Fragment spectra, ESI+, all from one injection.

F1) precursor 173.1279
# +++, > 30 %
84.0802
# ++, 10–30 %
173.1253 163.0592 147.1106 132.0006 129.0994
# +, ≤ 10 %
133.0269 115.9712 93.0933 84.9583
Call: Ion formula probably C8H17N2O2+. Confidence 0.66. Retention time: 32 s.
Peak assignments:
  84.0802 C5H10N+ loss of C3H7NO2

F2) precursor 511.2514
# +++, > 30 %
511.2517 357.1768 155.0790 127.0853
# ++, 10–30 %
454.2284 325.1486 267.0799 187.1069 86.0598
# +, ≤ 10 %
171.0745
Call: [M+H]+ of C22H34N6O8; a weak lead is CC(NC(=O)C1CCCN1C(=O)CNC(=O)C1CC(O)CN1C(=O)C1CCCN1C(=O)CN)C(=O)O or something close to it. Class: Polypeptides. Confidence 0.51. Retention time: 32 s.
Peak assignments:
  86.0598 C4H8NO+
  127.0853 C6H11N2O+
  155.0790 C5H9N5O+•
  171.0745 C5H9N5O2+•
  187.1069 C8H15N2O3+
  325.1486 C14H21N4O5+ loss of C8H14N2O3
  357.1768 C15H25N4O6+ loss of C7H10N2O2
  454.2284 C20H32N5O7+ loss of C2H3NO
  511.2517 C22H35N6O8+ precursor
Structure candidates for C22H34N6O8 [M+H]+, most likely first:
  CC(NC(=O)C1CCCN1C(=O)CNC(=O)C1CC(O)CN1C(=O)C1CCCN1C(=O)CN)C(=O)O: 51%
  something else: 49%

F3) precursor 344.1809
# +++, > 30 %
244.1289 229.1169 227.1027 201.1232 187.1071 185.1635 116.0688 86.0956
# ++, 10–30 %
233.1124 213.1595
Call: Composition C15H26N3O6+; not identified further. Confidence 1.00. Retention time: 35 s.
Peak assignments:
  86.0956 C5H12N+
  185.1635 C10H21N2O+ loss of C5H5NO5
  187.1071 C8H15N2O3+ loss of C7H11NO3
  201.1232 C9H17N2O3+ loss of C6H9NO3
  213.1595 C11H21N2O2+ loss of C4H5NO4
  227.1027 C10H15N2O4+ loss of C5H11NO2
  229.1169 C10H17N2O4+ loss of C5H9NO2
  233.1124 C9H17N2O5+ loss of C6H9NO
  244.1289 C10H18N3O4+ loss of C5H8O2

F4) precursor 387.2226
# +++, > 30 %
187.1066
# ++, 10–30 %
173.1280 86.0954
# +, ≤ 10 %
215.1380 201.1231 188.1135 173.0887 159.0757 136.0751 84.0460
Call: Ion formula probably C17H31N4O6+. A better scan would help confirm this. Confidence 0.81. Retention time: 35 s.
Peak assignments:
  86.0954 C5H12N+
  136.0751 C8H10NO+
  159.0757 C6H11N2O3+
  173.1280 C8H17N2O2+
  187.1066 C8H15N2O3+
  201.1231 C9H17N2O3+ loss of C8H14N2O3
  215.1380 C10H19N2O3+ loss of C7H12N2O3
Structure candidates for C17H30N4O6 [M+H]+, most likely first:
  CC(C)C(NC(=O)C(N)C(C)O)C(=O)N1CCCC1C(=O)N(C)CC(=O)O: 9%
  CCC(C)C(NC(=O)C(N)CO)C(=O)N1CCCC1C(=O)NC(C)C(=O)O (in silico): 3%
  something else: 88%

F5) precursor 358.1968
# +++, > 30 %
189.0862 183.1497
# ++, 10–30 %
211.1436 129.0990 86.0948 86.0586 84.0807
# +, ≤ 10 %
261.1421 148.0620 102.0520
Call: Ion formula probably C16H28N3O6+. Confidence 0.58. Retention time: 35 s.
Peak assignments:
  84.0807 C5H10N+
  86.0586 C4H8NO+
  183.1497 C10H19N2O+ loss of C6H9NO5
  189.0862 C7H13N2O4+ loss of C9H15NO2
  211.1436 C11H19N2O2+ loss of C5H9NO4
  261.1421 C11H21N2O5+ loss of C5H7NO
Structure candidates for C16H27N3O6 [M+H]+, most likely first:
  Pro-Ile-Glu, CCC(C)C(NC(=O)C1CCCN1)C(=O)NC(CCC(=O)O)C(=O)O: 19%
  Leu-Pro-Glu, CC(C)CC(N)C(=O)N1CCCC1C(=O)NC(CCC(=O)O)C(=O)O: 5%
  something else: 76%

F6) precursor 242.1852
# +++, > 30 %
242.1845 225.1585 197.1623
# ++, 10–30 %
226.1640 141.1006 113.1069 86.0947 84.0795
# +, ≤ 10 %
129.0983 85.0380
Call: Composition C12H24N3O2+; not identified further. A better scan would help confirm this. Confidence 0.96. Retention time: 36 s.
Peak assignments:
  84.0795 C5H10N+ loss of C7H14N2O2
  113.1069 C6H13N2+ loss of C6H11NO2
  225.1585 C12H21N2O2+ loss of NH3
  242.1845 C12H24N3O2+ precursor
Structure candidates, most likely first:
  H-Lys-Leu-OH, CC(C)CC(NC(=O)C(N)CCCCN)C(=O)O as [M+H-H2O]+: 18%
  3-(4-aminobutyl)-6-(2-methylpropyl)piperazine-2,5-dione, CC(C)CC1NC(=O)C(CCCCN)NC1=O as [M+H]+: 3%
  something else: 79%

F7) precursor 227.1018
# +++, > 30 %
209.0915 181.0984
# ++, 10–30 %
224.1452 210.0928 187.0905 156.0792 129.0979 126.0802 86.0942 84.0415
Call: Ion formula probably C10H15N2O4+. Retention time: 37 s.

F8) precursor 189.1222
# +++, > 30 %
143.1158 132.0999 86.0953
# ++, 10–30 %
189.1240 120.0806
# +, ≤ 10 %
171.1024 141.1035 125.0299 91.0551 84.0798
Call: Composition C8H17N2O3+; not identified further. A better scan would help confirm this. Retention time: 37 s.

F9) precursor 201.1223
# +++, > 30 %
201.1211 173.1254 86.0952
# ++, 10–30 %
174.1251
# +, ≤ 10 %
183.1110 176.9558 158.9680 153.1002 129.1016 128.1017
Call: Composition C9H17N2O3+; not identified further. A better scan would help confirm this. Retention time: 38 s.

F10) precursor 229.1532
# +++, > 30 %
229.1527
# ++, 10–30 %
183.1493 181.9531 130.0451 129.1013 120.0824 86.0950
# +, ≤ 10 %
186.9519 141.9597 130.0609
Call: Composition C11H21N2O3+; not identified further. A better scan would help confirm this. Retention time: 38 s.

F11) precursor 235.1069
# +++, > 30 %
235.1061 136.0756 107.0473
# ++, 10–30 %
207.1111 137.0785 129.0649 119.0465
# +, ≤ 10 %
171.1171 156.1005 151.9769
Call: Composition C12H15N2O3+; not identified further. A better scan would help confirm this. Retention time: 39 s.

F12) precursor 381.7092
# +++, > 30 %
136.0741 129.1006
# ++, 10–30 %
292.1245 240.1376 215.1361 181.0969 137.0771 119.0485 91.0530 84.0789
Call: No formula scored well. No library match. Retention time: 39 s.

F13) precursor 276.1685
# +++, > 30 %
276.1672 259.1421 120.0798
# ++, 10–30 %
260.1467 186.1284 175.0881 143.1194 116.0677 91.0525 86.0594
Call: Neutral losses: NH3 to 259.1421. Formula candidates: C15H22N3O2+, score 0.64. The first would be C15H21N3O2 as [M+H]+. Under C15H22N3O2+: peaks explained: 259.1421 C15H19N2O2+, 186.1284 C13H16N+, 86.0594 C4H8NO+. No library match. Retention time: 40 s.

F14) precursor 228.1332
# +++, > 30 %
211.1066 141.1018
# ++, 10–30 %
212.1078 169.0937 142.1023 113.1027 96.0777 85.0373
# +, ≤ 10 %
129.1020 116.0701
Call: Likely formula C10H17N3O3 ([M+H]+, ion C10H18N3O3+). Class: Carboxylic acids and derivatives. A better scan would help confirm this. Confidence 0.87. Retention time: 42 s.
Peak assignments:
  116.0701 C5H10NO2+ loss of C5H8N2O
  141.1018 C7H13N2O+ loss of C3H5NO2
  211.1066 C10H15N2O3+ loss of NH3
Structure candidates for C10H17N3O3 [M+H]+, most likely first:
  CC(C)CC1NC(=O)C(CC(N)=O)NC1=O: 27%
  Cordycedipeptide A, CCC(C)C1NC(=O)C(CC(N)=O)NC1=O: 11%
  something else: 62%

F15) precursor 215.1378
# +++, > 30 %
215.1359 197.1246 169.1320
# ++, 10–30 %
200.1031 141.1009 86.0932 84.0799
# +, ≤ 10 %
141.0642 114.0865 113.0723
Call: Neutral losses: CH2O2 to 169.1320. By mass alone: 84.0799 C5H10N+. No formula scored well. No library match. Retention time: 42 s.

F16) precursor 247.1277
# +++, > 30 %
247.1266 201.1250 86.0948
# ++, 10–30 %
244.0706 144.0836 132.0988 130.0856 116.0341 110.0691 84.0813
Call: Likely formula C10H18N2O5 ([M+H]+, ion C10H19N2O5+). Retention time: 43 s.

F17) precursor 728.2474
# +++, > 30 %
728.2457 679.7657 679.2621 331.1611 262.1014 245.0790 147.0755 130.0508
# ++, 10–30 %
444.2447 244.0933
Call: By mass alone: 147.0755 C5H11N2O3+. No formula scored well. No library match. Retention time: 43 s.

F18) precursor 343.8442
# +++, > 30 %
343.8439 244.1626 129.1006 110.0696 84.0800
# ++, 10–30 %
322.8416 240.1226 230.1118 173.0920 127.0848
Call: By mass alone: 84.0800 C5H10N+. Possible markers: 84.0800 (lysine or pipecolate immonium). No formula scored well. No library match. Retention time: 45 s.

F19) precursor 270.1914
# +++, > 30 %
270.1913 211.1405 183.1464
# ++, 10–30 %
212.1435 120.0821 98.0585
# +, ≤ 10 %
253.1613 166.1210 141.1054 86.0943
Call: Ion formula probably C12H24N5O2+. A better scan would help confirm this. Retention time: 46 s.

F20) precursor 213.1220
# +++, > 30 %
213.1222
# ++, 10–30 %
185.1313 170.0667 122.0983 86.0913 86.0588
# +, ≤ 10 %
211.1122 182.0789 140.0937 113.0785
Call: Ion formula probably C10H17N2O3+. A better scan would help confirm this. Retention time: 47 s.

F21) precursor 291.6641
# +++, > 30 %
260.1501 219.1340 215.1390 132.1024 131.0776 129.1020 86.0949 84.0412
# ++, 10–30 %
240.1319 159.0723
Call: No formula scored well. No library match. Retention time: 48 s.

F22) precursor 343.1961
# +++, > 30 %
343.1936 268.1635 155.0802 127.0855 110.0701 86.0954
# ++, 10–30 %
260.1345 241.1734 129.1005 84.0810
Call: Likely formula C15H26N4O5 ([M+H]+, ion C15H27N4O5+). A better scan would help confirm this. Confidence 0.73. Retention time: 49 s.
Peak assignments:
  84.0810 C5H10N+
  86.0954 C5H12N+
  110.0701 C5H8N3+
  127.0855 C6H11N2O+
  155.0802 C7H11N2O2+ loss of C8H16N2O3
  268.1635 C13H22N3O3+ loss of C2H5NO2
  343.1936 C15H27N4O5+ precursor

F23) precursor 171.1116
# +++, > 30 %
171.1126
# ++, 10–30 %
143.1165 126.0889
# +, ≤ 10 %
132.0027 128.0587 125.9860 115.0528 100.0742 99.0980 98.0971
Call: Composition C8H15N2O2+; not identified further. A better scan would help confirm this. Retention time: 50 s.

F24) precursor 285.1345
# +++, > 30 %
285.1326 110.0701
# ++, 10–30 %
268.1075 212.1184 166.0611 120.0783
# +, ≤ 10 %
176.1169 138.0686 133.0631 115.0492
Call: Ion formula probably C15H17N4O2+. A better scan would help confirm this. Retention time: 50 s.

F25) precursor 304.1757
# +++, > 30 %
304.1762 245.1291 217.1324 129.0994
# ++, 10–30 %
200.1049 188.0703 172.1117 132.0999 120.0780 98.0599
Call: [M+H]+ of C15H21N5O2; a weak lead is N=C(N)NCCCC1NC(=O)C(Cc2ccccc2)NC1=O or something close to it. Confidence 0.53. Retention time: 51 s.
Peak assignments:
  98.0599 C5H8NO+
  172.1117 C12H14N+ loss of C3H8N4O2
  188.0703 C11H10NO2+ loss of C4H12N4
  217.1324 C13H17N2O+ loss of C2H5N3O
  245.1291 C14H17N2O2+ loss of CH5N3
  304.1762 C15H22N5O2+ precursor
Structure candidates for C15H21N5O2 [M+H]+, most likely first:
  N=C(N)NCCCC1NC(=O)C(Cc2ccccc2)NC1=O: 53%
  something else: 47%

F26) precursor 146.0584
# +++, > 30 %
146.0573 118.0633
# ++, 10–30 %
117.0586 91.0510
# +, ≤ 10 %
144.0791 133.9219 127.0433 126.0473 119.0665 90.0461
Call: Ion formula probably C7H9NNaO+. A better scan would help confirm this. Confidence 0.79. Retention time: 52 s.
Peak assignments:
  118.0633 C6H9NNa+ loss of CO
  146.0573 C7H9NNaO+ precursor
Structure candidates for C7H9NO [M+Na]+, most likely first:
  4-(Methylamino)phenol, CNc1ccc(O)cc1: 10%
  something else: 90%

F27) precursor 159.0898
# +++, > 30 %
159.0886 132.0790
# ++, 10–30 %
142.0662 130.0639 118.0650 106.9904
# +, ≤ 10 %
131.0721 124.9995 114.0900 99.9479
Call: Neutral losses: HCN to 132.0790. By mass alone: 118.0650 C8H8N+. No formula scored well. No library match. Retention time: 53 s.

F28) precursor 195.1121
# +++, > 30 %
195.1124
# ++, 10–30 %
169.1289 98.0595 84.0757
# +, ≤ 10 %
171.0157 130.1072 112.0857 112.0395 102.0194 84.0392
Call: Composition C10H15N2O2+; not identified further. A better scan would help confirm this. Retention time: 55 s.

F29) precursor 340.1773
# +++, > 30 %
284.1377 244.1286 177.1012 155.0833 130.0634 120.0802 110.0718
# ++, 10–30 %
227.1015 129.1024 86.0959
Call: Tentatively Alogliptin, Cn1c(=O)cc(N2CCCC(N)C2)n(Cc2ccccc2C#N)c1=O (C18H21N5O2, [M+H]+). A better scan would help confirm this. Confidence 0.54. Retention time: 57 s.
Peak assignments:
  86.0959 C5H12N+
  110.0718 C5H8N3+
  177.1012 C10H13N2O+ loss of C8H9N3O
  284.1377 C16H18N3O2+ loss of C2H4N2
Structure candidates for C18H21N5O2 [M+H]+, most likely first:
  Alogliptin, Cn1c(=O)cc(N2CCCC(N)C2)n(Cc2ccccc2C#N)c1=O: 54%
  something else: 46%

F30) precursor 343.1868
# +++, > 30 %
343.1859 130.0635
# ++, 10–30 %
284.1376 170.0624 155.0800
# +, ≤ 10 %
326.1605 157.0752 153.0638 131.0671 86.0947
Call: [M+H]+ of C17H22N6O2; a weak lead is NC(N)=NCCCC1NC(=O)C(Cc2c[nH]c3ccccc23)NC1=O or something close to it. Class: Indoles and derivatives. Confidence 0.51. Retention time: 58 s.
Peak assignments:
  130.0635 C9H8N+
  153.0638 C5H7N5O+•
  157.0752 C10H9N2+ loss of C7H14N4O2
  284.1376 C16H18N3O2+ loss of CH5N3
  326.1605 C17H20N5O2+ loss of NH3
  343.1859 C17H23N6O2+ precursor
Structure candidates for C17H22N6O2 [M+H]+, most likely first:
  NC(N)=NCCCC1NC(=O)C(Cc2c[nH]c3ccccc23)NC1=O: 51%
  something else: 49%

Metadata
Species named by the depositors: Homo sapiens
Acquired on: maXis
Run details: medium: brain heart infusion broth; method: C18 reverse phase, positive ESI, maXis Impact HD; setting: anaerobic; material: culture supernatant; strain: Clostridium cadaveris CC88A; extract: SPE, 100% methanol elution
Study: HMP cultures full set
Repository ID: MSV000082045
